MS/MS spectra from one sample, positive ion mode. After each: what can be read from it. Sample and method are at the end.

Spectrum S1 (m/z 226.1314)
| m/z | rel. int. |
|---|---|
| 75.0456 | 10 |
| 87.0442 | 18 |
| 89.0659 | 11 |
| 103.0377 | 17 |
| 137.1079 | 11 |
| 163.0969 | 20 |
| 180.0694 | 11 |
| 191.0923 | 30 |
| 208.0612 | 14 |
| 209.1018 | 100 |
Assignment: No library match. Formula: undetermined. By mass alone: 137.1079 C8H13N2+. RT = 0.9 min

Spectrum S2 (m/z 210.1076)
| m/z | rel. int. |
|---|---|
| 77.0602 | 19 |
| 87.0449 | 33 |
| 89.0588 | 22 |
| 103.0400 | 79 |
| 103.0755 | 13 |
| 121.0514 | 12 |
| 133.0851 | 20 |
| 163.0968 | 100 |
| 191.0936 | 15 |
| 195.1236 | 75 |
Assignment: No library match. Formula: undetermined. By mass alone: 89.0588 C4H9O2+, 77.0602 C3H9O2+. RT = 0.9 min

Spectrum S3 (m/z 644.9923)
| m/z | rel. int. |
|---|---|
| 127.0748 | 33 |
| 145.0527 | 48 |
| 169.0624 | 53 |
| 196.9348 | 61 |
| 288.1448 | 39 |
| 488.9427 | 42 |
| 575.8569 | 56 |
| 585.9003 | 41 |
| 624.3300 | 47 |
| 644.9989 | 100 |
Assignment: Likely inorganic or metal-containing ion. Estimated probability 0.65. RT = 1.4 min

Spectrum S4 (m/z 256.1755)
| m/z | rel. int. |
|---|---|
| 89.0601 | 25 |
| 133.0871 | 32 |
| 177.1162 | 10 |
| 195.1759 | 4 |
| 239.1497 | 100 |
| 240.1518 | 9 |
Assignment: [M+NH4]+ of C10H22O6, probably pentaethylene glycol, OCCOCCOCCOCCOCCO. This scan alone may not settle the call. Estimated probability 0.82. RT = 1.7 min.
Possible structures for C10H22O6 [M+NH4]+ (probability): pentaethylene glycol, OCCOCCOCCOCCOCCO: 0.82; other: 0.18
Assigned peaks: 239.1497 = C10H23O6+ (NH3 lost); 89.0601 = C4H9O2+ (*CCOCCO)

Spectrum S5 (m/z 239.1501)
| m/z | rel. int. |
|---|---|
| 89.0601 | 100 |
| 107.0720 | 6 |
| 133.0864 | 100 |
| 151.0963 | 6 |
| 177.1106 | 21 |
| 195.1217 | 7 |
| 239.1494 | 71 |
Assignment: [M+H]+ of C10H22O6, probably pentaethylene glycol, OCCOCCOCCOCCOCCO. Class: Organooxygen compounds. Estimated probability 0.75. RT = 1.7 min.
Possible structures for C10H22O6 [M+H]+ (probability): pentaethylene glycol, OCCOCCOCCOCCOCCO: 0.75; other: 0.25
Assigned peaks: 239.1494 = precursor; 195.1217 = C8H19O5+ (C2H4O lost); 151.0963 = C6H15O4+ (*OCCOCCOCCO); 89.0601 = C4H9O2+ (*CCOCCO)

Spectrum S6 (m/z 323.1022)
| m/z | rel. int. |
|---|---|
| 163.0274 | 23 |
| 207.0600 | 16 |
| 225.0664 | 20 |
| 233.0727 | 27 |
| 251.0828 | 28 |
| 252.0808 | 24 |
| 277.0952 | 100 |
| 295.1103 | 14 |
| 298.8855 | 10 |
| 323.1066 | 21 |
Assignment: Best ion formula, uncertain: C18H15N2O4+. This scan alone may not settle the call. RT = 1.8 min

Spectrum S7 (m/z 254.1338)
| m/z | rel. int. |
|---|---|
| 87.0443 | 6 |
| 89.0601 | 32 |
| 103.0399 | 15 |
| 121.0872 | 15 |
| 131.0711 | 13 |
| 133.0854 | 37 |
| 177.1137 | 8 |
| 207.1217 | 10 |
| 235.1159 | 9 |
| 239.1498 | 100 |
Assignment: Probably not a sample metabolite as such: magnesium adduct ion, MgC8H21N3O3Na+. Estimated probability 0.52. RT = 1.8 min

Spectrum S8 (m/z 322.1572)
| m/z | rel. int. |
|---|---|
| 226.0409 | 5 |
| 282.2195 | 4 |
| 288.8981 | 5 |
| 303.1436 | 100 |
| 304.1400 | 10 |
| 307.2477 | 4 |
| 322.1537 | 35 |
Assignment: Best ion formula, uncertain: C19H20N3O2+. This scan alone may not settle the call. RT = 1.9 min

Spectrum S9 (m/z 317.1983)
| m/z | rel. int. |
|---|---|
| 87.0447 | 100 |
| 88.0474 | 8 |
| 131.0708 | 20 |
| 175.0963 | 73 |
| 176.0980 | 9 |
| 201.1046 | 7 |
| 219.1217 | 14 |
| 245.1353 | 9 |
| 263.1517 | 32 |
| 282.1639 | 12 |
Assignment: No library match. Formula: undetermined. By mass alone: 131.0708 C6H11O3+, 87.0447 C4H7O2+. RT = 2.0 min

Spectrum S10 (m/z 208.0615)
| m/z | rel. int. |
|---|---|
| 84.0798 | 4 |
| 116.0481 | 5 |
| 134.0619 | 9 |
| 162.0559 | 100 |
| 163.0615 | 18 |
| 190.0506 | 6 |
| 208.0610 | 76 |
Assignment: Composition C10H10NO4+; not identified further. This scan alone may not settle the call. RT = 2.0 min

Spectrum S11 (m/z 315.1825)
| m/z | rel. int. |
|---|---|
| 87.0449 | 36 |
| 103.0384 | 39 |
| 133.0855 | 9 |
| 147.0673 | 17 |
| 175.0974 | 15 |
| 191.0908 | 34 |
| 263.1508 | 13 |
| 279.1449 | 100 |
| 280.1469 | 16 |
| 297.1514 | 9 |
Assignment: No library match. Formula: undetermined. By mass alone: 103.0384 C4H7O3+, 87.0449 C4H7O2+. RT = 2.1 min

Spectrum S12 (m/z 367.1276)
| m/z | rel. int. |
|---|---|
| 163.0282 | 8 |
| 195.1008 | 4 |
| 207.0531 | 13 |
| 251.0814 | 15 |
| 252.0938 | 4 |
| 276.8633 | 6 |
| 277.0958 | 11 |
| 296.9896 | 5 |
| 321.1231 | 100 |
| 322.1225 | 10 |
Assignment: Best ion formula, uncertain: C18H18F3N2O3+. This scan alone may not settle the call. RT = 2.1 min

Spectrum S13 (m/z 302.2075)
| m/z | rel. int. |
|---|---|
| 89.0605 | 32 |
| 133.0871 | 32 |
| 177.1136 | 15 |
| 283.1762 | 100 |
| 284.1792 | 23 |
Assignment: Probably not a sample metabolite as such: magnesium adduct ion, MgC16H31O2Na+. Estimated probability 0.53. RT = 2.1 min

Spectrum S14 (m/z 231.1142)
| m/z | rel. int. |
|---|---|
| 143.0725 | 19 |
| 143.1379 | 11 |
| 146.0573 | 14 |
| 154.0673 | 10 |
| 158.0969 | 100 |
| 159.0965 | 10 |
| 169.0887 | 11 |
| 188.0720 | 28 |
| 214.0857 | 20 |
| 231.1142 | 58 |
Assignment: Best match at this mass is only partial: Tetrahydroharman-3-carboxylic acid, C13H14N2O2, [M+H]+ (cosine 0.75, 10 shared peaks). Formula: undetermined. By mass alone: 158.0969 C11H12N+. RT = 2.2 min

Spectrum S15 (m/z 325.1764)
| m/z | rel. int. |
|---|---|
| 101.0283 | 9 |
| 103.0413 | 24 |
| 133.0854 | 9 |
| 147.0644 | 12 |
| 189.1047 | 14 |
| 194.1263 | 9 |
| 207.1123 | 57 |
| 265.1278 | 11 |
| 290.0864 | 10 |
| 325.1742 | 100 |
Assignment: Best ion formula, uncertain: C16H25N2O5+. This scan alone may not settle the call. RT = 2.2 min

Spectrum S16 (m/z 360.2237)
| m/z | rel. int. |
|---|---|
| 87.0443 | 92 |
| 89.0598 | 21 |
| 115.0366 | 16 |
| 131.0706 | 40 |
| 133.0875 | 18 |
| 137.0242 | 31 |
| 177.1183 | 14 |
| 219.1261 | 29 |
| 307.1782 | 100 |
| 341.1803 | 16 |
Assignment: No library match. Formula: undetermined. By mass alone: 131.0706 C6H11O3+, 89.0598 C4H9O2+, 87.0443 C4H7O2+. RT = 2.2 min

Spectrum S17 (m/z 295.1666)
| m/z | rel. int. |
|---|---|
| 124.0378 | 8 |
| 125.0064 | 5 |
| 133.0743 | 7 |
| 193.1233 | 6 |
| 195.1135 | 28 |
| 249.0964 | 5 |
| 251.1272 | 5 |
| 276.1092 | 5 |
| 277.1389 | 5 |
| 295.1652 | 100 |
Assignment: Composition C15H23N2O4+; not identified further. This scan alone may not settle the call. RT = 2.2 min

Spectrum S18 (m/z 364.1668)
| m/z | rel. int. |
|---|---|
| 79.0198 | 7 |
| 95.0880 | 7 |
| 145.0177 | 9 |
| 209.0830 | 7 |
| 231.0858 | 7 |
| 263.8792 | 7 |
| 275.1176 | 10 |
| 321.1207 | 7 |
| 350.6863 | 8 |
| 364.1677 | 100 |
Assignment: Best ion formula, uncertain: C21H22N3O3+. This scan alone may not settle the call. RT = 2.3 min

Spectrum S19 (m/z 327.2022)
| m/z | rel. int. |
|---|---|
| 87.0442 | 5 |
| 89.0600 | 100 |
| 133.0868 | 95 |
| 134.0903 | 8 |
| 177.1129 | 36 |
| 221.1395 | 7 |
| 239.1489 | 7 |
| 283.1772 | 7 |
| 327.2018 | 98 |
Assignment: Composition C14H31O8+; not identified further. This scan alone may not settle the call. RT = 2.3 min

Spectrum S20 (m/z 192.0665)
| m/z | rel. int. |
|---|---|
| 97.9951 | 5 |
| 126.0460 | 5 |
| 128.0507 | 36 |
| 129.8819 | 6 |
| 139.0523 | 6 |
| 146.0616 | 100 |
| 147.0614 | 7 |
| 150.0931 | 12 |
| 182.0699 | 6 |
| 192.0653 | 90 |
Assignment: Composition C10H10NO3+; not identified further. This scan alone may not settle the call. RT = 2.4 min

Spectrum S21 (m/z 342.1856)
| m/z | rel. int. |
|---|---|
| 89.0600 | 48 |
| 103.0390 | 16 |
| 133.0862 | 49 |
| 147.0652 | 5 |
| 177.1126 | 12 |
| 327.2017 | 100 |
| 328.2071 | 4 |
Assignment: Probably not a sample metabolite as such: magnesium adduct ion, MgC18H28N3S+. Estimated probability 0.64. RT = 2.4 min

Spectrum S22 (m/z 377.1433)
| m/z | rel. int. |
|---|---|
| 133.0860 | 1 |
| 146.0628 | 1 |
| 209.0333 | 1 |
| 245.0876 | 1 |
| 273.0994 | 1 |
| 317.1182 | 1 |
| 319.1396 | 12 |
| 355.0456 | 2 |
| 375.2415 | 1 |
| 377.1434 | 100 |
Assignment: Best ion formula, uncertain: C14H26NaO10+. This scan alone may not settle the call. Estimated probability 0.90. RT = 2.4 min.
Assigned peaks: 377.1434 = precursor; 319.1396 = C14H23O8+ (H3NaO2 lost); 317.1182 = C12H22NaO8+ (C2H4O2 lost); 245.0876 = C7H17O9+

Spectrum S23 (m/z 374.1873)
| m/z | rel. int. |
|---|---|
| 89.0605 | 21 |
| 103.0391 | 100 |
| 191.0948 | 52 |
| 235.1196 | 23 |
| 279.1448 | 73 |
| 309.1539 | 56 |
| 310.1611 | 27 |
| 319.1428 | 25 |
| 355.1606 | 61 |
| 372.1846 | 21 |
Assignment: Best ion formula, uncertain: C20H25FN3O3+. RT = 2.4 min

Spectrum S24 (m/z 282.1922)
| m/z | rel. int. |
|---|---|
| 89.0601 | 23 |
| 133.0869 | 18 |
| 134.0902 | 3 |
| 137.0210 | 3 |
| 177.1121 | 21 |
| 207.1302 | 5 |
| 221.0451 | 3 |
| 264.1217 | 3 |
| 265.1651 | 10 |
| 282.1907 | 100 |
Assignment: Composition C12H28NO6+; not identified further. This scan alone may not settle the call. Estimated probability 0.96. RT = 2.4 min.
Assigned peaks: 282.1907 = precursor; 265.1651 = C12H25O6+ (NH3 lost); 89.0601 = C4H9O2+

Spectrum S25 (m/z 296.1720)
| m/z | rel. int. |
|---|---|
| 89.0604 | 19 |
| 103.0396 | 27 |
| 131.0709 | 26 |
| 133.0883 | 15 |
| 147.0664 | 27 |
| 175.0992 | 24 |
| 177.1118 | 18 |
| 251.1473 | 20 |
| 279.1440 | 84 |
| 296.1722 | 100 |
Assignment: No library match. Formula: undetermined. Precursor loses NH3 to 279.1440. By mass alone: 131.0709 C6H11O3+, 103.0396 C4H7O3+, 89.0604 C4H9O2+. RT = 2.4 min

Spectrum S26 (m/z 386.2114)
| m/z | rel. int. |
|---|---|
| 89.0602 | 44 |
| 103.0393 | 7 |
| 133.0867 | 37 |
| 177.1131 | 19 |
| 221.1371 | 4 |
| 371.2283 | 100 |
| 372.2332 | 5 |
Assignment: Probably not a sample metabolite as such: magnesium adduct ion, MgC13H34N2O9+. This scan alone may not settle the call. Estimated probability 0.64. RT = 2.5 min

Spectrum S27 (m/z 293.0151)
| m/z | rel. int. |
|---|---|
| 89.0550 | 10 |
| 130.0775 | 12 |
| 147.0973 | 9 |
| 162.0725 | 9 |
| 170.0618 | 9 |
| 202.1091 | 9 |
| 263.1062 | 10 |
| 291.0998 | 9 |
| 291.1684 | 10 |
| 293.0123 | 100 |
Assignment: Best ion formula, uncertain: C9H10N4NaO2S2+. This scan alone may not settle the call. RT = 2.5 min

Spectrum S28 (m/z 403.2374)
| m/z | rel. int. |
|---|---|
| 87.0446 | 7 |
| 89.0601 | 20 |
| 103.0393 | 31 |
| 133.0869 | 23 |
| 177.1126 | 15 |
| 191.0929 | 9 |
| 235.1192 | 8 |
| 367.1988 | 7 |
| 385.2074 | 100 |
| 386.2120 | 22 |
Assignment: Probably not a sample metabolite as such: magnesium adduct ion, MgC14H36N4O6Na+. Estimated probability 0.73. RT = 2.5 min

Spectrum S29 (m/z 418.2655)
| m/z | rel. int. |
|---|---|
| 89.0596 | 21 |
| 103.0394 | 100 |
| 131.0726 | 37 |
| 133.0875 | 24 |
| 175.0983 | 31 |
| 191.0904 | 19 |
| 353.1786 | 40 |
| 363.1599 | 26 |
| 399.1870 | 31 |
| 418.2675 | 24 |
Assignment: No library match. Formula: undetermined. By mass alone: 103.0394 C4H7O3+, 89.0596 C4H9O2+. RT = 2.5 min

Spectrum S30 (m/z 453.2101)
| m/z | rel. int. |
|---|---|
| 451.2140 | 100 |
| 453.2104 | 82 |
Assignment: Composition C18H38KO10+; not identified further. This ion alone may not settle the call. Some main peaks are unassigned, so the spectrum may be mixed. RT = 2.6 min

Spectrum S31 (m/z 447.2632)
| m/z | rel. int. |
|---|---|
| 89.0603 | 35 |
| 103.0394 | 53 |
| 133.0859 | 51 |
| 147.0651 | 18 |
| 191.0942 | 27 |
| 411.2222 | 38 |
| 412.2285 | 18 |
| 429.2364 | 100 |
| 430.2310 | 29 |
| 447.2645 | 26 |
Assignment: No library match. Formula: undetermined. By mass alone: 103.0394 C4H7O3+, 89.0603 C4H9O2+. RT = 2.6 min

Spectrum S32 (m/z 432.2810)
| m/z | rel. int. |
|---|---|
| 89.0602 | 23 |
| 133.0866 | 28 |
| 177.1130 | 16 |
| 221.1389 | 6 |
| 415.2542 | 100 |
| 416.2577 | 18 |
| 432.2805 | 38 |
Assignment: [M+NH4]+ of C18H38O10, probably Nonaethylene glycol, OCCOCCOCCOCCOCCOCCOCCOCCOCCO. Class: Organooxygen compounds. Estimated probability 0.87. RT = 2.6 min.
Possible structures for C18H38O10 [M+NH4]+ (probability): Nonaethylene glycol, OCCOCCOCCOCCOCCOCCOCCOCCOCCO: 0.87; other: 0.13
Assigned peaks: 432.2805 = precursor; 415.2542 = C18H39O10+ (NH3 lost); 221.1389 = C10H21O5+ (*CCOCCOCCOCCOCCO); 89.0602 = C4H9O2+ (*CCOCCO)

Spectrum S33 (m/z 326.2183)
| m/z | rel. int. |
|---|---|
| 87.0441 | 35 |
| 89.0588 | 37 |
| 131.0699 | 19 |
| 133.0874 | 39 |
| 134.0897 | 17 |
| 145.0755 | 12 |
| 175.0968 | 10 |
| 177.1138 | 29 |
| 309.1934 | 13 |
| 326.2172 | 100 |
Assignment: Best ion formula, uncertain: C14H32NO7+. This scan alone may not settle the call. RT = 2.6 min

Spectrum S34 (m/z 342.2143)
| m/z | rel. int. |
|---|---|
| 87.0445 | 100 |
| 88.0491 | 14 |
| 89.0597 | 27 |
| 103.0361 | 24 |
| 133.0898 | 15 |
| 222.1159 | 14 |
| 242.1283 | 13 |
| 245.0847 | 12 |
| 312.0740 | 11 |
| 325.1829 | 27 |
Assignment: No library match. Formula: undetermined. By mass alone: 89.0597 C4H9O2+, 87.0445 C4H7O2+. RT = 2.7 min

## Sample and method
Organism: Homo sapiens
Mass spectrometer: maXis impact HD
Study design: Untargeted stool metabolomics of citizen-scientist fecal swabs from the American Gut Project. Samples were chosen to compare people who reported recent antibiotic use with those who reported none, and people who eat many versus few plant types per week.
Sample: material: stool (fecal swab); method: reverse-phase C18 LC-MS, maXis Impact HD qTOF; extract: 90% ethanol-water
Project: American Gut Phase 1 - Metabolomics
Repository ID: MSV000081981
